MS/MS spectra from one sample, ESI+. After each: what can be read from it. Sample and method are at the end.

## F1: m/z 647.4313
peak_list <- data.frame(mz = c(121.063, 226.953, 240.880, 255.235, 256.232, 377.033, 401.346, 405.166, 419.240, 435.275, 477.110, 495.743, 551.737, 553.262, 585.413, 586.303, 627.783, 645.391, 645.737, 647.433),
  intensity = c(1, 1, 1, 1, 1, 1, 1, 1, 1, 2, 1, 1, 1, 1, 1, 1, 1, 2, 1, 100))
Best ion formula, uncertain: C32H64NaO11+. This ion alone may not settle the call. RT 7.2 min.

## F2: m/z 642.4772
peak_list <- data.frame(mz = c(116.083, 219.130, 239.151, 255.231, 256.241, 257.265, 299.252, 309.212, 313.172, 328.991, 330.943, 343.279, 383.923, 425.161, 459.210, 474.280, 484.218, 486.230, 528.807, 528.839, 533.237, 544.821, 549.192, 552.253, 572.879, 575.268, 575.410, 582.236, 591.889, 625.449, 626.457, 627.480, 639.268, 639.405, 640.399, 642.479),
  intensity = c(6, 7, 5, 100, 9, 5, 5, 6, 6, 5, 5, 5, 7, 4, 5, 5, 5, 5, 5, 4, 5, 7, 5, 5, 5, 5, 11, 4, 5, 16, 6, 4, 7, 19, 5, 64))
[M+NH4]+ of C32H64O11; a weak lead is CCCCCCCCCCCCCC(=O)OCCOCCOCCOCCOCCOCCOCCOCCOCCO or something close to it. This scan alone may not settle the call. Confidence 0.60. RT 7.3 min.
Candidates for C32H64O11 [M+NH4]+, with the chance of each: CCCCCCCCCCCCCC(=O)OCCOCCOCCOCCOCCOCCOCCOCCOCCO, p=60%; not listed, p=40%
Peak assignments: 239.151 C10H23O6+; 255.231 C16H31O2+; 575.410 C31H59O9+ loss of CH9NO2; 625.449 C32H65O11+ loss of NH3; 642.479 precursor

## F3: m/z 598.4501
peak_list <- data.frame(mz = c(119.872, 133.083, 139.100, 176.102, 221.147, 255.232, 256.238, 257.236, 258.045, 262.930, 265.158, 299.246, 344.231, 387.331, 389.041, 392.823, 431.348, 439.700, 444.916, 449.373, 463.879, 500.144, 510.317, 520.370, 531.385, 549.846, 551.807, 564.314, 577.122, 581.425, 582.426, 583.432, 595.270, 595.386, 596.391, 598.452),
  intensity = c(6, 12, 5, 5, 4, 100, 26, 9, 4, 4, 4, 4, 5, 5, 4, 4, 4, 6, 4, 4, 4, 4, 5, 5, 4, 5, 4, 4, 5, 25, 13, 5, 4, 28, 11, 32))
[M+NH4]+ of C30H60O10; a weak lead is CCCCCCCCCCCCCC(=O)OCCOCCOCCOCCOCCOCCOCCOCCO or something close to it. This scan alone may not settle the call. Confidence 0.65. RT 7.3 min.
Candidates for C30H60O10 [M+NH4]+, with the chance of each: CCCCCCCCCCCCCC(=O)OCCOCCOCCOCCOCCOCCOCCOCCO, p=65%; not listed, p=35%
Peak assignments: 255.232 C16H31O2+; 265.158 C19H21O+; 581.425 C30H61O10+ loss of NH3; 582.426 C29H60NO10+ loss of CH4; 598.452 precursor

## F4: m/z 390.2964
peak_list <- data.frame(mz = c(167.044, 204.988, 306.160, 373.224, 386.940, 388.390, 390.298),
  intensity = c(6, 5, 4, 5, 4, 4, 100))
The ion is C22H41NNaO3+. This ion alone may not settle the call. RT 7.8 min.

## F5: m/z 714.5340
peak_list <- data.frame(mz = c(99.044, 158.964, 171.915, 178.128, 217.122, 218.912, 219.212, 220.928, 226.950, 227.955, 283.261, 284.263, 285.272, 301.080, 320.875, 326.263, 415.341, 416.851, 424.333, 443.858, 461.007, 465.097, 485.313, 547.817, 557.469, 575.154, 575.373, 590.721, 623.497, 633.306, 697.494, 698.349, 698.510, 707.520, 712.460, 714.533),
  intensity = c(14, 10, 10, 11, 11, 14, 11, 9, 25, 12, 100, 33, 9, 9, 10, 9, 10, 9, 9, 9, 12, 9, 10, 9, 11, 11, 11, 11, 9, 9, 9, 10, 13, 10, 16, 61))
Best ion formula, uncertain: C36H76NO12+. This scan alone may not settle the call. RT 8.3 min.

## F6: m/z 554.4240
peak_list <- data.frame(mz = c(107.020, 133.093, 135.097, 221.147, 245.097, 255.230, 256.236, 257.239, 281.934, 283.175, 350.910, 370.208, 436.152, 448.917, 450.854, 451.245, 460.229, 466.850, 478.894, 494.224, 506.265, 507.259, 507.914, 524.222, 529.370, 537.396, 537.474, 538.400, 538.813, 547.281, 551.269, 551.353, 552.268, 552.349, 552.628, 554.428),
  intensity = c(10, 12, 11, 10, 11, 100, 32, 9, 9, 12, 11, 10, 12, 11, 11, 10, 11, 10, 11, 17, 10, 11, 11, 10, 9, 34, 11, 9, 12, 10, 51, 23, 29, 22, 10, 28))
The ion is C28H60NO9+. This scan alone may not settle the call. Some main peaks are unassigned, so the spectrum may be mixed. RT 7.4 min.

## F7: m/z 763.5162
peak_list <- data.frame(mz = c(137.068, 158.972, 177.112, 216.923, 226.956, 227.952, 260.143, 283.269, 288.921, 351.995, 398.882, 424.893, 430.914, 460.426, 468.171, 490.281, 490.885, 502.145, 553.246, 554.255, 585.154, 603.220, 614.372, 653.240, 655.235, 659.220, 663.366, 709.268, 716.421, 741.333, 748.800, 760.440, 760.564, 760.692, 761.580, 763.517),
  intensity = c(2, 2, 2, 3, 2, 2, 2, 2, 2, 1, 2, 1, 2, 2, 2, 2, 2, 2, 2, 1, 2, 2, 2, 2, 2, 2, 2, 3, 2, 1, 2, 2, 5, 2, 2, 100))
The ion is C38H76NaO13+. This ion alone may not settle the call. RT 8.3 min.

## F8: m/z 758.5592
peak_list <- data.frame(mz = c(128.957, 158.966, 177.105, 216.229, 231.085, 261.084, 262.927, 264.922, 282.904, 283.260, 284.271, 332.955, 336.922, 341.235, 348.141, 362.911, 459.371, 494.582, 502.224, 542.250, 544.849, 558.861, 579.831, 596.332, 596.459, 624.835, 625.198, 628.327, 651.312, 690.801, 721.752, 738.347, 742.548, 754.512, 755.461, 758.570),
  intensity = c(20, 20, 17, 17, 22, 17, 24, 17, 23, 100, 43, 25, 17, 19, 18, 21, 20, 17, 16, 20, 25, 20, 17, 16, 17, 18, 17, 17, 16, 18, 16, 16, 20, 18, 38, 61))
Best ion formula, uncertain: C38H80NO13+. This scan alone may not settle the call. Some main peaks are unassigned, so the spectrum may be mixed. RT 8.3 min.

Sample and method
Organism or sample type: Cyanobacteria
Acquired on: maXis
Study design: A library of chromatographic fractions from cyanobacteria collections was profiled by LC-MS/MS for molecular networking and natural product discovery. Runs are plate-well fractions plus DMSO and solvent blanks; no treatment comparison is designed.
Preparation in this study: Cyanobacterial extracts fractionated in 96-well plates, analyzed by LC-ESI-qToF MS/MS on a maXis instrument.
This injection: method: LC-ESI-qToF MS/MS, maXis
Dataset: Cyanobacteria
